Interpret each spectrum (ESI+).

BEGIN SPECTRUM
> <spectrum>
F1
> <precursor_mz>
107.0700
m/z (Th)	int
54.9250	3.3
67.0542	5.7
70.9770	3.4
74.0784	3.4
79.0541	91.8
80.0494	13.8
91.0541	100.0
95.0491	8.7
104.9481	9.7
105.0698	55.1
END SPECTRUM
The ion is C4H11O3+. This scan alone may not settle the call. Elutes at 2.4 min.

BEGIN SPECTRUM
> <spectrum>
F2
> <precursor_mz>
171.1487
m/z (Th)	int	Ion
57.0335	2.0	C3H5O+ loss of C6H14N2
57.0699	8.3	C4H9+ loss of C5H10N2O
69.0698	3.3	C5H9+ loss of C4H10N2O
72.0443	16.4	C3H6NO+ loss of C6H13N
73.0283	5.1
83.0854	5.7	C6H11+ loss of C3H8N2O
87.0438	4.1
89.0708	42.1	C3H9N2O+ loss of C6H10
101.0596	2.0
111.0801	2.7	C7H11O+ loss of C2H8N2
115.0386	2.9
125.0959	3.8	C8H13O+ loss of CH6N2
128.9862	2.0
143.0018	2.6
153.0409	2.6
153.0907	4.2
157.0175	33.5
171.1487	100.0	C9H19N2O+ precursor
END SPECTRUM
[M+H]+ of C9H18N2O; a weak lead is 3-Cyclohexyl-1,1-dimethylurea, CN(C)C(=O)NC1CCCCC1 or something close to it. Estimated probability 0.57. Elutes at 2.4 min.
Candidates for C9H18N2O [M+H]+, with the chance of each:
  3-Cyclohexyl-1,1-dimethylurea, CN(C)C(=O)NC1CCCCC1 29%
  something else 71%

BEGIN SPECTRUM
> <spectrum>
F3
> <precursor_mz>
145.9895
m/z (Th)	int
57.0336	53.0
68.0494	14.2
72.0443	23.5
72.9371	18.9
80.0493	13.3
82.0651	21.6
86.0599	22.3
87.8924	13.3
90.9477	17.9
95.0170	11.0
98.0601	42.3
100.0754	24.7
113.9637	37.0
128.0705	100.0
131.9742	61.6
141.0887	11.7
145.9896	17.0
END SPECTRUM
Neutral losses: CH4O to 113.9637. Elutes at 2.4 min.

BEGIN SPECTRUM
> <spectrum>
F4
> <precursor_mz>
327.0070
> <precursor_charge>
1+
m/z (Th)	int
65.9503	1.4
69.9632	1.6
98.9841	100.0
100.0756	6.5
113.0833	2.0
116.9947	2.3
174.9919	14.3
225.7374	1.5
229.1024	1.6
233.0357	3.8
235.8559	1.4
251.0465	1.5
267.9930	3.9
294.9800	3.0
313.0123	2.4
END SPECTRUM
The ion is C9H19Cl3O4P+. Class: Organic phosphoric acids and derivatives. This scan alone may not settle the call. Estimated probability 0.95. Elutes at 2.4 min.
Candidates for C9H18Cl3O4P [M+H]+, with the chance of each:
  Tris(1-chloro-2-propyl)phosphate, CC(CCl)OP(=O)(OC(C)CCl)OC(C)CCl 22%
  bis(1-chloropropan-2-yl) 2-chloropropyl phosphate, CC(Cl)COP(=O)(OC(C)CCl)OC(C)CCl 4%
  Tris(2-chloropropyl) phosphate, CC(Cl)COP(=O)(OCC(C)Cl)OCC(C)Cl 3%
  something else 71%

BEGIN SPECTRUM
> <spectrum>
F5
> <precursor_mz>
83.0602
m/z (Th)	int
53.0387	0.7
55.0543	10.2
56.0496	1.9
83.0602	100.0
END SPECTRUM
C4H7N2+; most likely C4H6N2 as [M+H]+. No structure assigned. Elutes at 2.4 min.

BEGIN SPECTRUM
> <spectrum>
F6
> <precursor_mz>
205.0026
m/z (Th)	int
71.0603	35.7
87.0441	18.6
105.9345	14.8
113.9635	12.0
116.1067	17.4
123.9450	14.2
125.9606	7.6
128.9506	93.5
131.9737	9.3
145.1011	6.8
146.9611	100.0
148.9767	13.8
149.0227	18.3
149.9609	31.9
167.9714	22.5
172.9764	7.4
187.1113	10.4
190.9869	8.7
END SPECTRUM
Reads as iron adduct ion (FeC5H11NO4+). Estimated probability 0.91. Elutes at 2.5 min.

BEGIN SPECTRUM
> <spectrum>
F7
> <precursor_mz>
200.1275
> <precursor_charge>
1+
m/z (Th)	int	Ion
74.0963	26.6
75.0997	7.6
77.0638	5.9
89.0595	17.5	C4H9O2+ loss of C6H9NO
100.0758	5.7
101.0786	6.8
113.9635	7.9
121.0645	34.4	C8H9O+ loss of C2H9NO2
128.9504	26.0
146.9610	23.0
158.9386	6.4
172.0963	11.7	C8H14NO3+ loss of C2H4
182.0291	7.2
182.0942	5.6	C10H14O3+•
182.1173	11.1	C10H16NO2+ loss of H2O
183.1014	8.6	C10H15O3+ loss of NH3
186.0235	25.0
200.1275	100.0	C10H18NO3+ precursor
END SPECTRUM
Ion formula probably C10H18NO3+. Estimated probability 0.76. Elutes at 2.5 min.

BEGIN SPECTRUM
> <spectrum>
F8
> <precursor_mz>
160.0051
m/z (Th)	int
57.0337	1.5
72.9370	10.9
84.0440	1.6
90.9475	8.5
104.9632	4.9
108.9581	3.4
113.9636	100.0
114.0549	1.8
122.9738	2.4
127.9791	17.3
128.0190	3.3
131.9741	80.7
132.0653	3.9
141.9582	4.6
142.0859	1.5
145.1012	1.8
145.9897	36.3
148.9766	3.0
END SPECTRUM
Reads as inorganic or metal-containing ion. Estimated probability 0.80. Elutes at 2.5 min.

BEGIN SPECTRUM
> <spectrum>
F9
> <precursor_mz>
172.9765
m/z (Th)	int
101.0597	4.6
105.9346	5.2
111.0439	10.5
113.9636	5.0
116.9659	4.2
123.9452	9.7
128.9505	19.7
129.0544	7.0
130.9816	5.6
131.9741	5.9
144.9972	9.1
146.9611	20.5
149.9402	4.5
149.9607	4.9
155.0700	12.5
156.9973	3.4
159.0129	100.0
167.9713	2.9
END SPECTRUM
Reads as inorganic or metal-containing ion. Estimated probability 0.80. Elutes at 2.5 min.

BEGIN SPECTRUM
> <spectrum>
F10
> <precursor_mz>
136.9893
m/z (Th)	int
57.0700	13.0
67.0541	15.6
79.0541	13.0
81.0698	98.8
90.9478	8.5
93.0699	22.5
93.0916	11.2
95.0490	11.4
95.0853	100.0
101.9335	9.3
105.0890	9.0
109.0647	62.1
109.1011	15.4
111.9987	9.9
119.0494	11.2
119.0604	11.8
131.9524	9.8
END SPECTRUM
Reads as iron adduct ion (FeC2H9O3+). This scan alone may not settle the call. Estimated probability 0.95. Elutes at 2.5 min.

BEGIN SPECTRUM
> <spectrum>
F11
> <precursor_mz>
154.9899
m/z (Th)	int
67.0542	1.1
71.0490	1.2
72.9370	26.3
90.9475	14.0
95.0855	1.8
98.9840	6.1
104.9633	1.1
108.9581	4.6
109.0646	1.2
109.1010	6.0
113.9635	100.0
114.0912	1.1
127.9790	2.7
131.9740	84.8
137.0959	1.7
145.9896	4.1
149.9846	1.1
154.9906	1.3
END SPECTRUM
Reads as inorganic or metal-containing ion. Estimated probability 0.80. Elutes at 2.5 min.

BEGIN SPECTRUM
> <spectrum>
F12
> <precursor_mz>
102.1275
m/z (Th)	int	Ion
56.0495	2.7
57.0699	1.7	C4H9+ loss of C2H7N
58.0652	8.9	C3H8N+ loss of C3H8
60.0444	1.0
72.0443	0.5
72.0807	2.4	C4H10N+ loss of C2H6
74.0599	11.1
74.0963	10.6	C4H12N+ loss of C2H4
84.0443	0.5
84.0807	1.8
85.0283	3.0
85.0646	0.7
102.1275	100.0	C6H16N+ precursor
END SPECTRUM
The ion is C6H16N+. Class: Organonitrogen compounds. Estimated probability 1.00. Elutes at 2.5 min.

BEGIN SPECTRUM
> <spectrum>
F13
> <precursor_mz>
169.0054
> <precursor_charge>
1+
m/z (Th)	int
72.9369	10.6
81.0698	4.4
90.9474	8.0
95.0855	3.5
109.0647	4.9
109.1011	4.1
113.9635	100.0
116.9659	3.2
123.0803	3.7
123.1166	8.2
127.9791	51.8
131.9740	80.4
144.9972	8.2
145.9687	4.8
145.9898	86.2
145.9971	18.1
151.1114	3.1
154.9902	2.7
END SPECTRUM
Reads as iron adduct ion (FeC5H9N2O+). Estimated probability 0.96. Elutes at 2.5 min.

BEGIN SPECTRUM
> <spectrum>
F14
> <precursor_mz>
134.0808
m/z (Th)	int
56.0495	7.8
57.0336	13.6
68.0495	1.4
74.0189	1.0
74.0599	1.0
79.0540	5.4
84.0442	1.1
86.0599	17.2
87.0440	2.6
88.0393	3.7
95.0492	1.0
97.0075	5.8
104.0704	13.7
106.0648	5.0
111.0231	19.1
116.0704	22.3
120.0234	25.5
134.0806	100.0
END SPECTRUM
Neutral losses: H2O to 116.0704, CH2O to 104.0704, C2H6O to 88.0393. Low-mass fragments fit 116.0704 C5H10NO2+, 104.0704 C4H10NO2+, 88.0393 C3H6NO2+, 87.0440 C4H7O2+, 86.0599 C4H8NO+, 68.0495 C4H6N+, 57.0336 C3H5O+, 56.0495 C3H6N+. Elutes at 2.5 min.

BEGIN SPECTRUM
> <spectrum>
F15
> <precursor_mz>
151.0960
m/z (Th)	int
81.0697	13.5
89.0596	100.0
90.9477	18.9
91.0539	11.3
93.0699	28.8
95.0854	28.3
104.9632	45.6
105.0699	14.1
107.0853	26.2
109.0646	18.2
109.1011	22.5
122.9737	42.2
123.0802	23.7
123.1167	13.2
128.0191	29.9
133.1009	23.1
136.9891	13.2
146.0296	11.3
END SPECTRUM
C6H15O4+; most likely C6H14O4 as [M+H]+. No structure assigned. Much of the strong signal is not assigned to this ion. Elutes at 2.5 min.

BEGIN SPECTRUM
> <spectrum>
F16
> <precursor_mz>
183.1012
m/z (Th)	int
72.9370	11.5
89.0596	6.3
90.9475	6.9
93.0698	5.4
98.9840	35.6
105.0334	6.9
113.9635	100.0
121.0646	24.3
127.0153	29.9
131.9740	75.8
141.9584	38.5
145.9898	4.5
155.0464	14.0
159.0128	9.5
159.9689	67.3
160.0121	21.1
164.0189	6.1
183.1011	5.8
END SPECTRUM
The ion is C10H15O3+. This scan alone may not settle the call. Much of the strong signal is not assigned to this ion. Elutes at 2.6 min.

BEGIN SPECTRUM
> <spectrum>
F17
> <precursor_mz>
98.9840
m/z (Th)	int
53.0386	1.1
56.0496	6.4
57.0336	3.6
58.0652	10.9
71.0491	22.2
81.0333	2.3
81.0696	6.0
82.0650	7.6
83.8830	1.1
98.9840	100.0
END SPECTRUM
Unassigned. Elutes at 2.6 min.

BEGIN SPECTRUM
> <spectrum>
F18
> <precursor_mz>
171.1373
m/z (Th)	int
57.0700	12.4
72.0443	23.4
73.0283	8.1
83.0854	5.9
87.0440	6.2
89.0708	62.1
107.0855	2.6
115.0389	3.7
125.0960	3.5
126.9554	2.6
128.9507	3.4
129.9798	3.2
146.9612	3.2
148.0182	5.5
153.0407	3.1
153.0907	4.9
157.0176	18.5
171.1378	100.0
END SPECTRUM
C10H19O2+; most likely C10H18O2 as [M+H]+. No structure assigned. Elutes at 2.6 min.

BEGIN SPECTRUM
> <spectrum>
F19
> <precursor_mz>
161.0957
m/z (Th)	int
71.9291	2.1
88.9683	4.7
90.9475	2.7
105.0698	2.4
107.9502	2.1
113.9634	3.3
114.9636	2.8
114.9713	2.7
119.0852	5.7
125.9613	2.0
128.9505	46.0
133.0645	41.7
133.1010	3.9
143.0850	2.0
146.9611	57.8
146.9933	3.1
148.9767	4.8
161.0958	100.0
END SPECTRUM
Ion formula probably C11H13O+. Elutes at 2.6 min.

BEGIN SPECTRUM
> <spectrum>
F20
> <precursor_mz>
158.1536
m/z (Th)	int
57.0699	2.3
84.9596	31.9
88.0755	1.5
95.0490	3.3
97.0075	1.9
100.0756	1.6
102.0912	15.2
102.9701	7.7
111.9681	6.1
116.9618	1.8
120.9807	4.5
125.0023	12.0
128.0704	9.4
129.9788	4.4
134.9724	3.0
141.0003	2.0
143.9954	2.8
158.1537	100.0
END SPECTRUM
The ion is C9H20NO+. This scan alone may not settle the call. Elutes at 2.6 min.

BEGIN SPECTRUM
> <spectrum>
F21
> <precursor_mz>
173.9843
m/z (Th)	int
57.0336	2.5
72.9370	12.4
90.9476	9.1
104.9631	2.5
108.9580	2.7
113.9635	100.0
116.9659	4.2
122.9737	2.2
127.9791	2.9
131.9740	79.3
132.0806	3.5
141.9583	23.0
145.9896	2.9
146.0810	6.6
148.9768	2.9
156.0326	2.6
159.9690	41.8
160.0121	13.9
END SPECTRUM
Reads as inorganic or metal-containing ion. Estimated probability 0.80. Elutes at 2.6 min.

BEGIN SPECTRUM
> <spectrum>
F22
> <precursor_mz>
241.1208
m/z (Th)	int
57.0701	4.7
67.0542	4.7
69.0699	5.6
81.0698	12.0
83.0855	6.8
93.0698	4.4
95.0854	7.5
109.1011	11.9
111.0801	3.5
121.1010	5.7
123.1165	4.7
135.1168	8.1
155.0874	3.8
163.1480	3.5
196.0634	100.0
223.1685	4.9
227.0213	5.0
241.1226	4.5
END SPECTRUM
Neutral losses: C2H7N to 196.0634. Low-mass fragments fit 135.1168 C10H15+, 121.1010 C9H13+, 109.1011 C8H13+, 95.0854 C7H11+, 83.0855 C6H11+, 81.0698 C6H9+, 69.0699 C5H9+. Tentative formulas, best first: C11H18ClN4+ 0.33. Elutes at 2.6 min.

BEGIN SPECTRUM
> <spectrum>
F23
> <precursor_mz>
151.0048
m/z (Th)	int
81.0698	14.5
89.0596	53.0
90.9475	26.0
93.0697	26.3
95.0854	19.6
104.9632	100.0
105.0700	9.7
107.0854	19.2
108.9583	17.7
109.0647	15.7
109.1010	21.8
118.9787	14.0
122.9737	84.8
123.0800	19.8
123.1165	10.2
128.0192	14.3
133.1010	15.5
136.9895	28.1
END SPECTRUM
Reads as inorganic or metal-containing ion. Estimated probability 0.80. Elutes at 2.6 min.

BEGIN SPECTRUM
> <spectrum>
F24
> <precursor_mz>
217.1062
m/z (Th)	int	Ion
55.0544	3.6
83.0490	5.9	C5H7O+ loss of C5H10O4
83.0855	5.3	C6H11+ loss of C4H6O5
85.0647	3.9
89.0596	12.2	C4H9O2+ loss of C6H8O3
101.0596	7.6	C5H9O2+ loss of C5H8O3
102.0548	22.1
111.0439	37.4	C6H7O2+ loss of C4H10O3
129.0544	18.0	C6H9O3+ loss of C4H8O2
143.0810	8.7
145.0970	3.4
155.0700	100.0	C8H11O3+ loss of C2H6O2
171.0762	4.0
173.0806	72.0	C8H13O4+ loss of C2H4O
189.0867	37.6
199.0961	10.9	C10H15O4+ loss of H2O
203.0158	3.5
217.1063	92.5	C10H17O5+ precursor
END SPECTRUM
[M+H]+ of C10H16O5; a weak lead is Lactone G (AA-DEG), O=C1CCCCC(=O)OCCOCCO1 or something close to it. Estimated probability 0.60. Elutes at 2.7 min.
Candidates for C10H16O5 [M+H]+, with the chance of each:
  Lactone G (AA-DEG), O=C1CCCCC(=O)OCCOCCO1 46%
  something else 54%

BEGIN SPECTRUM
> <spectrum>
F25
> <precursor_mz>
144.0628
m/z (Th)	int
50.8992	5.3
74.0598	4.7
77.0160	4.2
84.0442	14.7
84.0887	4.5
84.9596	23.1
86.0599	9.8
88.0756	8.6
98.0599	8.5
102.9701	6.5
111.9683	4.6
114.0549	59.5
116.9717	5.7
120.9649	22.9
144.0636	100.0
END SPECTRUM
Ion formula probably C4H11NNaO3+. Another ion of the same compound would help confirm this. Elutes at 2.7 min.

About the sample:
Acquired on: Q Exactive HF
Study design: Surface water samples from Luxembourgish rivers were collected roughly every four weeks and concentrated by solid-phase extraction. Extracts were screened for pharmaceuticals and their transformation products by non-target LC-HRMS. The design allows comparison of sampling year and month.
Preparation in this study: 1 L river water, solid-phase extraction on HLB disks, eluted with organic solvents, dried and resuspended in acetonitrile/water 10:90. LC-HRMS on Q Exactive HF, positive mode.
Method: LC-HRMS Q Exactive HF, positive mode
Extract: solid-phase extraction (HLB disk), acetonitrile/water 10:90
Material: river surface water
Setting: river, Luxembourg monitoring
Project: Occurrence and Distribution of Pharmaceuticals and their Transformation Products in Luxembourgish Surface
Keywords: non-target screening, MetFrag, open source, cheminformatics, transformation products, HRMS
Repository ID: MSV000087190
